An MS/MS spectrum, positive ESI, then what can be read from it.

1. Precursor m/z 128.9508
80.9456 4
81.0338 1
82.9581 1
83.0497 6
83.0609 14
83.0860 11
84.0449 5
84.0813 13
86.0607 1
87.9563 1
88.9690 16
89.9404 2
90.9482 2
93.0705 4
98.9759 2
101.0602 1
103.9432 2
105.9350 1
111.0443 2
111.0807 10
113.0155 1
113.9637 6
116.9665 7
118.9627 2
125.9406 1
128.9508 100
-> No formula scored well. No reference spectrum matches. RT = 0.3 min

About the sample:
Species: Streptomyces albus
Acquired on: Q Exactive
Preparation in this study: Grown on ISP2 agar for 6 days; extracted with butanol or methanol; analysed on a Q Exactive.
Time: 6 days
Strain: ATCC 21838
Medium: ISP2 agar
Data set: Streptomyces albus ATCC 21838
